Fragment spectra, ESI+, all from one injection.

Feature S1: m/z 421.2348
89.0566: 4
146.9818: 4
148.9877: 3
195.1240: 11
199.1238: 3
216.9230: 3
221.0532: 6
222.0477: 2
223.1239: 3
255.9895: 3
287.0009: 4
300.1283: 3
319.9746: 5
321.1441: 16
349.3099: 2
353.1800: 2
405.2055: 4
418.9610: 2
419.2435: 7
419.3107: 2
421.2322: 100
Likely Tri(butoxyethyl)phosphate, CCCCOCCOP(=O)(OCCOCCCC)OCCOCCCC (C18H39O7P, [M+Na]+). It comes off at 630 s.

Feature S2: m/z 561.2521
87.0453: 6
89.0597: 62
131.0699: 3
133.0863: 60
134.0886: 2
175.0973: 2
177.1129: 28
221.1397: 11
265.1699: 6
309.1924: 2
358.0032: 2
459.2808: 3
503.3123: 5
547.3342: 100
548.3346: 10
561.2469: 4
Low-mass fragments fit 89.0597 C4H9O2+. No formula scored well. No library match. It comes off at 180 s.

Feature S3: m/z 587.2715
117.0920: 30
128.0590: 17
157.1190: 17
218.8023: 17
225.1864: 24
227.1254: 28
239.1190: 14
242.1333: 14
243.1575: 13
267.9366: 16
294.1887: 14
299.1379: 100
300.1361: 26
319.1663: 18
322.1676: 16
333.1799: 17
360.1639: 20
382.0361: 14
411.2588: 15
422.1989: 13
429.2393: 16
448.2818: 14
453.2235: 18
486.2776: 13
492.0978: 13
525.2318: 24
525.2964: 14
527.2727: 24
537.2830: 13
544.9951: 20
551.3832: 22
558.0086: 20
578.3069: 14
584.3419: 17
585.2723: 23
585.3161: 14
Best ion formula, uncertain: C28H43O13+. Another ion of the same compound would help confirm this. Much of the strong signal is not assigned to this ion. It comes off at 288 s.

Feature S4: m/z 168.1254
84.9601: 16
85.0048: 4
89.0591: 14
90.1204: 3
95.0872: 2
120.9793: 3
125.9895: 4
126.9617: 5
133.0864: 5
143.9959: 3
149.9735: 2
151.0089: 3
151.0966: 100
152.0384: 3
No formula scored well. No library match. It comes off at 45 s.

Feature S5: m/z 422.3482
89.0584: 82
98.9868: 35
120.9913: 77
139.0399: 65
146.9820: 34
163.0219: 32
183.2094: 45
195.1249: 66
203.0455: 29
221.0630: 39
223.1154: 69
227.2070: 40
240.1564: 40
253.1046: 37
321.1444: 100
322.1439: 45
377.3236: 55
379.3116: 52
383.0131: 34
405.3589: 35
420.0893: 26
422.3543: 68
Best ion formula, uncertain: C22H48NO6+. Another ion of the same compound would help confirm this. It comes off at 559 s.

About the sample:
Source: Homo sapiens
Instrument: maXis
Preparation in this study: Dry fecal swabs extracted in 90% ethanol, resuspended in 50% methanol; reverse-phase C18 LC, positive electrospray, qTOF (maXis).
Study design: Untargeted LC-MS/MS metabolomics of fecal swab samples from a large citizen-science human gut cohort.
Material: feces
Clinical group: unhealthy (not otherwise specified)
Extract: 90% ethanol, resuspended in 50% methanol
Dataset: AmericanGut3K dataset
Tags: Fecal
